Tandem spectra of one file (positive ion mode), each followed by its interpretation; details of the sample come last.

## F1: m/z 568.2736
406.2583[100] <C23H36NO5+>;
388.2516[5];
346.2371[28] <C21H32NO3+>;
331.1535[81] <C19H23O5+>;
328.2289[8] <C21H30NO2+>;
313.1436[29] <C19H21O4+>;
287.1262[29];
219.1013[9] <C13H15O3+>;
217.2499[4];
207.1014[4] <C12H15O3+>;
189.0908[9] <C12H13O2+>;
179.0711[5] <C10H11O3+>;
161.0592[5] <C10H9O2+>;
157.0806[4];
151.0753[16] <C9H11O2+>;
137.0601[4] <C8H9O2+>;
85.0292[5] <C4H5O2+>
Best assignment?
Best ion formula, uncertain: C28H42NO11+. Retention time: 4.4 min.

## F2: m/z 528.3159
528.3152[6] <precursor>;
510.3053[43] <C27H44NO8+ (loss of H2O)>;
492.2954[6] <C27H42NO7+ (loss of 2 H2O)>;
366.2635[4];
348.2526[100] <C21H34NO3+>;
331.2264[6] <C21H31O3+>;
330.2419[20] <C21H32NO2+>;
207.1010[5] <C12H15O3+>;
163.0750[3];
123.0440[4];
70.0657[25] <C4H8N+>;
58.0658[3]
What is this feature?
Best ion formula, uncertain: C27H46NO9+. Retention time: 4.4 min.

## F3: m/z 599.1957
497.1432[33] <C26H25O10+>;
479.1341[28] <C26H23O9+>;
467.1326[18] <C25H23O9+>;
461.1254[30];
449.1219[38] <C25H21O8+>;
443.1323[20];
431.1325[70] <C22H23O9+>;
425.1219[29];
419.1111[54] <C24H19O7+>;
413.1217[28];
407.1118[69];
395.1120[76];
383.1121[62];
365.1012[41];
353.1015[60];
341.1013[33] <C19H17O6+>;
329.1011[38] <C18H17O6+>;
301.0690[28];
277.0704[18] <C14H13O6+>;
259.0594[21] <C14H11O5+>;
235.0596[18] <C12H11O5+>;
107.0493[100] <C7H7O+>
What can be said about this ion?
Tentatively Phloretin + C-Hex, C-Hex, O=C(CCc1ccc(O)cc1)c1c(O)c(C2OC(CO)C(O)C(O)C2O)c(O)c(C2OC(CO)C(O)C(O)C2O)c1O (C27H34O15, [M+H]+). Likely class: Linear 1,3-diarylpropanoids. Retention time: 4.4 min.
Structure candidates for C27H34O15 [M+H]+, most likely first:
- Phloretin + C-Hex, C-Hex, O=C(CCc1ccc(O)cc1)c1c(O)c(C2OC(CO)C(O)C(O)C2O)c(O)c(C2OC(CO)C(O)C(O)C2O)c1O (52%)
- O=C(CCc1cc(C2OC(CO)C(O)C(O)C2O)c(O)c(C2OC(CO)C(O)C(O)C2O)c1)c1c(O)cc(O)cc1O (3%)
- not listed (45%)

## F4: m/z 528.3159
528.3135[4] <precursor>;
510.3053[44] <C27H44NO8+ (loss of H2O)>;
492.2931[8];
348.2527[100] <C21H34NO3+>;
331.2260[6] <C21H31O3+>;
330.2423[22] <C21H32NO2+>;
207.1008[3];
181.0855[3];
163.0748[5] <C10H11O2+>;
137.0594[10] <C8H9O2+>;
123.0442[4] <C7H7O2+>;
70.0657[26] <C4H8N+>
Annotation?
Best ion formula, uncertain: C27H46NO9+. Retention time: 4.5 min.

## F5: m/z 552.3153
552.3165[100] <precursor>;
534.2684[5];
492.2938[3] <C27H42NO7+ (loss of C2H4O2)>;
390.2632[59] <C23H36NO4+>;
372.2152[5];
330.2421[19] <C21H32NO2+>;
85.0289[2]
Annotation?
Best ion formula, uncertain: C29H46NO9+. Retention time: 4.4 min.

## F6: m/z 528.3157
528.3150[6] <precursor>;
510.3053[44] <C27H44NO8+ (loss of H2O)>;
492.2946[8] <C27H42NO7+ (loss of 2 H2O)>;
348.2526[100] <C21H34NO3+>;
331.2260[6] <C21H31O3+>;
330.2420[22] <C21H32NO2+>;
123.0438[4] <C7H7O2+>;
70.0657[27] <C4H8N+>
Annotation?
Best ion formula, uncertain: C27H46NO9+. Retention time: 4.4 min.

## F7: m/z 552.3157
552.3156[100] <precursor>;
492.2931[3];
390.2629[54] <C23H36NO4+>;
330.2419[16] <C21H32NO2+>
What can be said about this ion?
Best ion formula, uncertain: C29H46NO9+. Retention time: 4.6 min.

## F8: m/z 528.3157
528.3129[8] <precursor>;
510.3053[47] <C27H44NO8+ (loss of H2O)>;
492.2954[8] <C27H42NO7+ (loss of 2 H2O)>;
366.2626[3];
348.2525[100] <C21H34NO3+>;
331.2261[7] <C21H31O3+>;
330.2418[21] <C21H32NO2+>;
209.0800[4];
208.1174[3];
207.1013[6] <C12H15O3+>;
163.0746[5] <C10H11O2+>;
123.0442[4] <C7H7O2+>;
70.0657[27] <C4H8N+>
Which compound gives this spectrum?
Best ion formula, uncertain: C27H46NO9+. Retention time: 4.4 min.

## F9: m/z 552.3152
552.3159[100] <precursor>;
492.2935[3] <C27H42NO7+ (loss of C2H4O2)>;
390.2631[59] <C23H36NO4+>;
330.2422[20] <C21H32NO2+>
Annotation?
Best ion formula, uncertain: C29H46NO9+. Retention time: 4.4 min.

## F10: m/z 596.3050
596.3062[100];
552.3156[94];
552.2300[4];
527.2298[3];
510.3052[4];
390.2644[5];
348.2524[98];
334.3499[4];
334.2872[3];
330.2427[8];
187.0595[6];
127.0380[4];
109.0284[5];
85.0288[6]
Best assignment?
Precursor loses CO2 to 552.3156. Small ions: 85.0288 C4H5O2+. Candidate ion formulas, none certain: C30H46NO11+ 0.15. Retention time: 4.4 min.

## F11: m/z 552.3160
552.3159[100] <precursor>;
492.2964[3] <C27H42NO7+ (loss of C2H4O2)>;
390.2630[60] <C23H36NO4+>;
330.2420[19] <C21H32NO2+>
What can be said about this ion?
Best ion formula, uncertain: C29H46NO9+. Retention time: 4.5 min.

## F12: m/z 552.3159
552.3157[100] <precursor>;
492.2946[3] <C27H42NO7+ (loss of C2H4O2)>;
390.2629[59] <C23H36NO4+>;
330.2421[18] <C21H32NO2+>
What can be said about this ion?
Best ion formula, uncertain: C29H46NO9+. Retention time: 4.5 min.

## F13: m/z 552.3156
552.3159[100] <precursor>;
492.2946[3] <C27H42NO7+ (loss of C2H4O2)>;
390.2630[59] <C23H36NO4+>;
330.2421[19] <C21H32NO2+>
Best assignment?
Best ion formula, uncertain: C29H46NO9+. Retention time: 4.4 min.

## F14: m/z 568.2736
508.2881[3];
406.2579[100] <C23H36NO5+>;
346.2371[66] <C21H32NO3+>;
331.1533[27] <C19H23O5+>;
328.2264[6] <C21H30NO2+>;
313.1429[11] <C19H21O4+>;
287.1274[10] <C17H19O4+>;
219.1014[5] <C13H15O3+>;
151.0752[7] <C9H11O2+>;
137.0597[3];
85.0288[4]
What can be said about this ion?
Best ion formula, uncertain: C28H42NO11+. Retention time: 4.4 min.

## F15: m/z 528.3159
528.3151[6] <precursor>;
510.3053[46] <C27H44NO8+ (loss of H2O)>;
492.2949[9] <C27H42NO7+ (loss of 2 H2O)>;
366.2627[11] <C21H36NO4+>;
348.2526[100] <C21H34NO3+>;
331.2257[6] <C21H31O3+>;
330.2423[21] <C21H32NO2+>;
211.0962[4];
208.1174[3];
207.1014[4] <C12H15O3+>;
181.0854[7] <C10H13O3+>;
163.0750[6] <C10H11O2+>;
137.0595[23] <C8H9O2+>;
123.0441[4] <C7H7O2+>;
85.0286[3];
70.0657[28] <C4H8N+>
Annotation?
Best ion formula, uncertain: C27H46NO9+. Retention time: 4.5 min.

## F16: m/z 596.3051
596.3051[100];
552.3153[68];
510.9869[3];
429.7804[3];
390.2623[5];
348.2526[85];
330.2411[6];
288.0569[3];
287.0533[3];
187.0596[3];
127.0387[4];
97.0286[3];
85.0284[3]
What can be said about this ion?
Precursor loses CO2 to 552.3153. Candidate ion formulas, none certain: C28H47NNaO11+ 0.30; C30H46NO11+ 0.12. Retention time: 4.5 min.

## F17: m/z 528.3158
528.3156[7] <precursor>;
510.3055[45] <C27H44NO8+ (loss of H2O)>;
492.2943[9] <C27H42NO7+ (loss of 2 H2O)>;
366.2631[4] <C21H36NO4+>;
348.2526[100] <C21H34NO3+>;
331.2261[7] <C21H31O3+>;
330.2420[22] <C21H32NO2+>;
207.1008[4] <C12H15O3+>;
163.0752[4];
123.0440[4] <C7H7O2+>;
70.0657[27] <C4H8N+>
Which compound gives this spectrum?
Best ion formula, uncertain: C27H46NO9+. Retention time: 4.4 min.

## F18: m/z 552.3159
552.3157[100] <precursor>;
492.2937[3] <C27H42NO7+ (loss of C2H4O2)>;
390.2630[57] <C23H36NO4+>;
330.2419[18] <C21H32NO2+>
What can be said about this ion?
Best ion formula, uncertain: C29H46NO9+. Retention time: 4.5 min.

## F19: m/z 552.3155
552.3159[100] <precursor>;
534.2705[2];
492.2912[3];
390.2631[59] <C23H36NO4+>;
372.2125[2];
330.2420[18] <C21H32NO2+>;
235.0888[3];
234.0859[2];
85.0288[2]
Annotation?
Best ion formula, uncertain: C29H46NO9+. Retention time: 4.4 min.

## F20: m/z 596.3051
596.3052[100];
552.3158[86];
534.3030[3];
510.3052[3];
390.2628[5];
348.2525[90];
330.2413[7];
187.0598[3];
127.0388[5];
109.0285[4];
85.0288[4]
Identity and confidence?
Precursor loses CO2 to 552.3158. Candidate ion formulas, none certain: C30H46NO11+ 0.22. Retention time: 4.5 min.

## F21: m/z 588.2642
341.1381[8];
211.0960[100] <C11H15O4+>;
195.1008[7] <C11H15O3+>;
193.0857[46] <C11H13O3+>;
179.0704[7] <C10H11O3+>;
163.0750[35] <C10H11O2+>;
137.0597[12] <C8H9O2+>;
131.0487[8] <C9H7O+>
What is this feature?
[M+NH4]+ of C27H38O13; a weak lead is COc1cc(C(O)C(CO)Oc2c(OC)cc(CCCO)cc2OC)ccc1OC1OC(CO)C(O)C(O)C1O or something close to it. Likely class: Lignan glycosides. Retention time: 4.4 min.

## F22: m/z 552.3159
552.3156[100] <precursor>;
492.2953[3] <C27H42NO7+ (loss of C2H4O2)>;
390.2629[57] <C23H36NO4+>;
330.2419[18] <C21H32NO2+>
Which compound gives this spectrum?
Best ion formula, uncertain: C29H46NO9+. Retention time: 4.5 min.

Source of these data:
Organism or sample type: Tilia americana
MS platform: Orbitrap Fusion
Study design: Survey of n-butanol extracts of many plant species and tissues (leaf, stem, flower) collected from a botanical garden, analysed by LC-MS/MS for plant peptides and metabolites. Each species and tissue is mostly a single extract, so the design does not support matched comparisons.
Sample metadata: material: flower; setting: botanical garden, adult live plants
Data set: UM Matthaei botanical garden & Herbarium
Keywords: Plant peptides
MassIVE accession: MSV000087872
